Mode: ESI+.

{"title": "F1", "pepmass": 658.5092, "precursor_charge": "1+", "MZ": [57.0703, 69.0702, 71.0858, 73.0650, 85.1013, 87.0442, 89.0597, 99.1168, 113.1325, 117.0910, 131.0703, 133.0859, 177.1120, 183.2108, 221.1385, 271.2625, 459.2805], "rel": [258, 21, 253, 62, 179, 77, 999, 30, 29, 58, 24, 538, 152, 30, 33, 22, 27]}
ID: [M+NH4]+ of C33H68O11; a weak lead is C13-Alcohol-10-ethoxylate, CCCCCCCCCCCCCOCCOCCOCCOCCOCCOCCOCCOCCOCCOCCO or something close to it. Likely class: Organooxygen compounds. RT = 6.0 min.
Assigned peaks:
  57.0703: C4H9+
  71.0858: C5H11+
  73.0650: C4H9O+
  85.1013: C6H13+
  87.0442: C4H7O2+
  89.0597: C4H9O2+
  117.0910: C6H13O2+
  133.0859: C6H13O3+
  177.1120: C8H17O4+
Ranked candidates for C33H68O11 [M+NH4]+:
  C13-Alcohol-10-ethoxylate, CCCCCCCCCCCCCOCCOCCOCCOCCOCCOCCOCCOCCOCCOCCO: 38%
  CC(C)CCCCCCCCCCOCCOCCOCCOCCOCCOCCOCCOCCOCCOCCO: 4%
  other: 58%

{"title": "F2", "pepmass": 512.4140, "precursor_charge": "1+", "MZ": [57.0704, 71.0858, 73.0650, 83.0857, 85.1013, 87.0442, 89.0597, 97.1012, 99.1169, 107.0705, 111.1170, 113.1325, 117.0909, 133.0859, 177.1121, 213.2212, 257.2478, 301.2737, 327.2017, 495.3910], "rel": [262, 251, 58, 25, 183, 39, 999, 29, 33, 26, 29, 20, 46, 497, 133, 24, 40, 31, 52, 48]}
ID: [M+NH4]+ of C26H54O8; a weak lead is Dodecylheptaglycol, CCCCCCCCCCCCOCCOCCOCCOCCOCCOCCOCCO or something close to it. RT = 5.9 min.
Assigned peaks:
  57.0704: C4H9+
  71.0858: C5H11+
  73.0650: C4H9O+
  85.1013: C6H13+
  89.0597: C4H9O2+
  117.0909: C6H13O2+
  133.0859: C6H13O3+
  177.1121: C8H17O4+
  257.2478: C16H33O2+
  327.2017: C14H31O8+
Ranked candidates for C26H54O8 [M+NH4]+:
  Dodecylheptaglycol, CCCCCCCCCCCCOCCOCCOCCOCCOCCOCCOCCO: 54%
  other: 46%

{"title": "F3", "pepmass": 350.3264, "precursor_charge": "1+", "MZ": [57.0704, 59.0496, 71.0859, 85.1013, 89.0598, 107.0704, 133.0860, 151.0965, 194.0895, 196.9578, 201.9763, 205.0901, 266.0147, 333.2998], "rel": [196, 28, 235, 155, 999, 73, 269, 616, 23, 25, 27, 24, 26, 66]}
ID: [M+NH4]+ of C19H40O4; a weak lead is 2-[2-(2-tridecoxyethoxy)ethoxy]ethanol, CCCCCCCCCCCCCOCCOCCOCCO or something close to it. Likely class: Organooxygen compounds. RT = 6.2 min.
Assigned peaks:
  57.0704: C4H9+
  71.0859: C5H11+
  85.1013: C6H13+
  107.0704: C4H11O3+
  151.0965: C6H15O4+
  333.2998: C19H41O4+ (loss of NH3)
Ranked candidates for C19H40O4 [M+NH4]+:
  2-[2-(2-tridecoxyethoxy)ethoxy]ethanol, CCCCCCCCCCCCCOCCOCCOCCO: 58%
  2-[2-[2-(11-methyldodecoxy)ethoxy]ethoxy]ethanol, CC(C)CCCCCCCCCCOCCOCCOCCO: 7%
  other: 35%

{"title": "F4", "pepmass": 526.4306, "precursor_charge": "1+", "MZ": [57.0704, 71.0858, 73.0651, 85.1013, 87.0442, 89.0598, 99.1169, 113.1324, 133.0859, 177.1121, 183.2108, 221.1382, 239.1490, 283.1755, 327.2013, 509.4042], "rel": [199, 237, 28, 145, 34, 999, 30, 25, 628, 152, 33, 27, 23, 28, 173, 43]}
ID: [M+NH4]+ of C27H56O8; a weak lead is CCCCCCCCCCCCCOCCOCCOCCOCCOCCOCCOCCO or something close to it. RT = 6.0 min.
Assigned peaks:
  57.0704: C4H9+
  71.0858: C5H11+
  85.1013: C6H13+
  327.2013: C14H31O8+
  509.4042: C27H57O8+ (loss of NH3)
Ranked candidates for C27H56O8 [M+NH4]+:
  CCCCCCCCCCCCCOCCOCCOCCOCCOCCOCCOCCO: 70%
  CC(C)CCCCCCCCCCOCCOCCOCCOCCOCCOCCOCCO: 4%
  other: 26%

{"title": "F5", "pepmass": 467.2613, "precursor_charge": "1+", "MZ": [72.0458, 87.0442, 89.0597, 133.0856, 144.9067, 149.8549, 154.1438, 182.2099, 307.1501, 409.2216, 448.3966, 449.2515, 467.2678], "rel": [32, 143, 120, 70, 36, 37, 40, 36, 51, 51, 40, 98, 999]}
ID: Losses from the precursor: H2O to 449.2515. Fragments with one fitting formula: 133.0856 C6H13O3+, 89.0597 C4H9O2+, 87.0442 C4H7O2+. RT = 3.0 min

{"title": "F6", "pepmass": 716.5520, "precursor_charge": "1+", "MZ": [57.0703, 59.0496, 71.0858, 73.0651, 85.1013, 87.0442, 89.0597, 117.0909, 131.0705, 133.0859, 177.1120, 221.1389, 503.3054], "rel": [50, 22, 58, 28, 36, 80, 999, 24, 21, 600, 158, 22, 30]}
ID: Likely formula C36H74O12 ([M+NH4]+, ion C36H78NO12+). RT = 6.2 min.
Assigned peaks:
  57.0703: C4H9+
  71.0858: C5H11+
  87.0442: C4H7O2+
  89.0597: C4H9O2+
  133.0859: C6H13O3+
  177.1120: C8H17O4+
Ranked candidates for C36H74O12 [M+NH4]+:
  CCCCCCCCCCCCCCOCCOCCOCCOCCOCCOCCOCCOCCOCCOCCOCCO: 46%
  other: 54%

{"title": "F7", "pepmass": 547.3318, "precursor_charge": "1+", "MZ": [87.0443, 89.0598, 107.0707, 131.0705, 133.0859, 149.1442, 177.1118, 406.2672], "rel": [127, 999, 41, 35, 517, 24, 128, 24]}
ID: Tentatively dodecaethylene glycol, OCCOCCOCCOCCOCCOCCOCCOCCOCCOCCOCCOCCO (C24H50O13, [M+H]+). Likely class: Organooxygen compounds. RT = 3.0 min.
Assigned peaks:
  87.0443: C4H7O2+
  89.0598: C4H9O2+
  107.0707: C4H11O3+
  133.0859: C6H13O3+
  177.1118: C8H17O4+
Ranked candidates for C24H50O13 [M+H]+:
  dodecaethylene glycol, OCCOCCOCCOCCOCCOCCOCCOCCOCCOCCOCCOCCO: 60%
  other: 40%

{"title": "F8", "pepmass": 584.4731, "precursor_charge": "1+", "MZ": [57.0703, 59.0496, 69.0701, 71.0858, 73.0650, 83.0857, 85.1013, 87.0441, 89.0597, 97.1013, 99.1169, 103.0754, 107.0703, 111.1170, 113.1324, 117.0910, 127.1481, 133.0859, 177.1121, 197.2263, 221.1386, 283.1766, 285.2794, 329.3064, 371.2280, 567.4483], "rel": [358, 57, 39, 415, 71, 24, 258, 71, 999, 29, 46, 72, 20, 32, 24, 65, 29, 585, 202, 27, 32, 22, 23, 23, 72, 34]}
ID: [M+NH4]+ of C30H62O9; a weak lead is CCCCCCCCCCCCCCOCCOCCOCCOCCOCCOCCOCCOCCO or something close to it. RT = 6.2 min.
Assigned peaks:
  57.0703: C4H9+
  59.0496: C3H7O+
  71.0858: C5H11+
  73.0650: C4H9O+
  85.1013: C6H13+
  87.0441: C4H7O2+
  89.0597: C4H9O2+
  99.1169: C7H15+
  103.0754: C5H11O2+
  117.0910: C6H13O2+
  133.0859: C6H13O3+
  177.1121: C8H17O4+
  371.2280: C16H35O9+
Ranked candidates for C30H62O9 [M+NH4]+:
  CCCCCCCCCCCCCCOCCOCCOCCOCCOCCOCCOCCOCCO: 50%
  other: 50%

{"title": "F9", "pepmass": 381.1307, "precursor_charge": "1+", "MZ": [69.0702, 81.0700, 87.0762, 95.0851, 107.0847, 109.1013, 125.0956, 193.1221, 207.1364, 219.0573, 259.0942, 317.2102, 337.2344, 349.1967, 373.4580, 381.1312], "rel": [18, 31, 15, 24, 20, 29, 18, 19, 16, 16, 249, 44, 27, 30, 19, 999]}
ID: Best ion formula, uncertain: C20H22NaO6+. RT = 4.7 min.
Assigned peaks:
  69.0702: C5H9+
  81.0700: C6H9+
  95.0851: C7H11+
  107.0847: C8H11+
  109.1013: C8H13+
  125.0956: C8H13O+
  193.1221: C12H17O2+
  259.0942: C13H16NaO4+
  381.1312: precursor

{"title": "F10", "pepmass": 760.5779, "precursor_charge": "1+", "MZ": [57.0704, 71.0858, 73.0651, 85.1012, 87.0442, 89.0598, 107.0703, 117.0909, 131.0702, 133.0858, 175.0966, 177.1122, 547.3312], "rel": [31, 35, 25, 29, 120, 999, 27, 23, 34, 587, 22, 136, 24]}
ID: [M+NH4]+ of C38H78O13; a weak lead is CCCCCCCCCCCCCCOCCOCCOCCOCCOCCOCCOCCOCCOCCOCCOCCOCCO or something close to it. RT = 6.2 min.
Assigned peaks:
  87.0442: C4H7O2+
  89.0598: C4H9O2+
  133.0858: C6H13O3+
  177.1122: C8H17O4+
Ranked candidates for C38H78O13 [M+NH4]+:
  CCCCCCCCCCCCCCOCCOCCOCCOCCOCCOCCOCCOCCOCCOCCOCCOCCO: 64%
  other: 36%

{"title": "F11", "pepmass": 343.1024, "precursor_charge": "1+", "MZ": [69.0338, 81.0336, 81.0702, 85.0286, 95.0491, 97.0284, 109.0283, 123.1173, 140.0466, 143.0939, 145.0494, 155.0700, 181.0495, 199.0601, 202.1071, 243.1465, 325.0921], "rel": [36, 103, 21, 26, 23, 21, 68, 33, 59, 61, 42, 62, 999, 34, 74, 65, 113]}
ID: [M+H-H2O]+ of C15H20O10; a weak lead is COc1cc(C(=O)OCC2OC(O)C(O)C(O)C2O)cc(OC)c1O or something close to it. Likely class: Tannins. RT = 2.4 min.
Assigned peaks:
  81.0336: C5H5O+
  109.0283: C6H5O2+
  145.0494: C6H9O4+
  155.0700: C8H11O3+
  181.0495: C9H9O4+
  325.0921: C15H17O8+ (loss of H2O)
Ranked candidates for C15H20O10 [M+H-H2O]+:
  COc1cc(C(=O)OCC2OC(O)C(O)C(O)C2O)cc(OC)c1O: 58%
  Benzoic acid + 1O, 2MeO, O-Hex, COc1cc(C(=O)OC2OC(CO)C(O)C(O)C2O)cc(OC)c1O: 5%
  other: 37%

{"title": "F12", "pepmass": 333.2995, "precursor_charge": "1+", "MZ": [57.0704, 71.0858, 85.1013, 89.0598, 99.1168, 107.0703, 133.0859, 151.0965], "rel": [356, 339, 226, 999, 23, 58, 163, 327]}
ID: [M+H]+ of C19H40O4; a weak lead is 2-[2-(2-tridecoxyethoxy)ethoxy]ethanol, CCCCCCCCCCCCCOCCOCCOCCO or something close to it. RT = 6.1 min.
Assigned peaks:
  57.0704: C4H9+
  71.0858: C5H11+
  85.1013: C6H13+
  107.0703: C4H11O3+
  151.0965: C6H15O4+
Ranked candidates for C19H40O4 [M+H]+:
  2-[2-(2-tridecoxyethoxy)ethoxy]ethanol, CCCCCCCCCCCCCOCCOCCOCCO: 65%
  2-[2-[2-(11-methyldodecoxy)ethoxy]ethoxy]ethanol, CC(C)CCCCCCCCCCOCCOCCOCCO: 4%
  other: 31%

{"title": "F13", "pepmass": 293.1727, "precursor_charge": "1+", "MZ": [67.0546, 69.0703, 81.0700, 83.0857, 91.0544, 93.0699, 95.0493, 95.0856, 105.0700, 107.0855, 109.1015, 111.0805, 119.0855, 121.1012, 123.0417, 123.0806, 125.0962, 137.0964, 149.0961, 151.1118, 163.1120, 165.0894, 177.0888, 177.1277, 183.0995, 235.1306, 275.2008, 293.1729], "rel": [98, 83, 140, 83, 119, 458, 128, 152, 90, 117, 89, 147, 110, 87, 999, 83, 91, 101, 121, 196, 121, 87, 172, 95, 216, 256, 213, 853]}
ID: Best ion formula, uncertain: C15H26NaO4+. A better scan would help confirm this. RT = 4.0 min.
Assigned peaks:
  67.0546: C5H7+
  69.0703: C5H9+
  81.0700: C6H9+
  83.0857: C6H11+
  91.0544: C7H7+
  93.0699: C7H9+
  95.0493: C6H7O+
  95.0856: C7H11+
  105.0700: C8H9+
  107.0855: C8H11+
  109.1015: C8H13+
  111.0805: C7H11O+
  119.0855: C9H11+
  121.1012: C9H13+
  123.0417: C5H8NaO2+
  123.0806: C8H11O+
  125.0962: C8H13O+
  137.0964: C9H13O+
  149.0961: C10H13O+
  151.1118: C10H15O+
  163.1120: C11H15O+
  165.0894: C8H14NaO2+
  177.0888: C9H14NaO2+
  177.1277: C12H17O+
  183.0995: C8H16NaO3+
  235.1306: C12H20NaO3+ (loss of C3H6O)
  293.1729: precursor

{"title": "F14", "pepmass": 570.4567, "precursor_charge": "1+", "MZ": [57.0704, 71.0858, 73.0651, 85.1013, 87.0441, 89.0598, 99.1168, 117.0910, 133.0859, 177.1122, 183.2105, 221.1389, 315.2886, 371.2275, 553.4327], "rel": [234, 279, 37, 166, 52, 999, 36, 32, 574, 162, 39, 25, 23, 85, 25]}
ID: [M+NH4]+ of C29H60O9; a weak lead is CCCCCCCCCCCCCOCCOCCOCCOCCOCCOCCOCCOCCO or something close to it. RT = 6.0 min.
Assigned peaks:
  57.0704: C4H9+
  71.0858: C5H11+
  85.1013: C6H13+
  87.0441: C4H7O2+
  89.0598: C4H9O2+
  133.0859: C6H13O3+
  177.1122: C8H17O4+
  371.2275: C16H35O9+
Ranked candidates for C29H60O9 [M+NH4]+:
  CCCCCCCCCCCCCOCCOCCOCCOCCOCCOCCOCCOCCO: 41%
  CC(C)CCCCCCCCCCOCCOCCOCCOCCOCCOCCOCCOCCO: 10%
  other: 49%

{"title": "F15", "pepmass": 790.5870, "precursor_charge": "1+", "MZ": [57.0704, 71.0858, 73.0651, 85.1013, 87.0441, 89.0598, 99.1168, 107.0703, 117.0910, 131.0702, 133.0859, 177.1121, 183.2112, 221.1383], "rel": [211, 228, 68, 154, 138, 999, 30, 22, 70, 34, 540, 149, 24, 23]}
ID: Likely formula C39H80O14 ([M+NH4]+, ion C39H84NO14+). RT = 6.0 min.
Assigned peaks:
  57.0704: C4H9+
  71.0858: C5H11+
  73.0651: C4H9O+
  85.1013: C6H13+
  87.0441: C4H7O2+
  89.0598: C4H9O2+
  117.0910: C6H13O2+
  133.0859: C6H13O3+
  177.1121: C8H17O4+
Ranked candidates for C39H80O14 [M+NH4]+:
  CCCCCCCCCCCCCOCCOCCOCCOCCOCCOCCOCCOCCOCCOCCOCCOCCOCCO: 26%
  CC(C)CCCCCCCCCCOCCOCCOCCOCCOCCOCCOCCOCCOCCOCCOCCOCCOCCO: 5%
  other: 69%

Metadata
Source: Homo sapiens
Instrument: Q Exactive
Preparation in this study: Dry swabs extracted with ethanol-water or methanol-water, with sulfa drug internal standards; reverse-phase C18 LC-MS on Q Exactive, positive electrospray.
Time: day 15
Clinical group: Staphylococcus aureus device infection
Extract: ethanol-water (1:1)
Treatment: bacteriophage therapy with antibiotics
Method: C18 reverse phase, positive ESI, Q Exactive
Material: nasal cavity swab
Project: Bacteriophage
Accession: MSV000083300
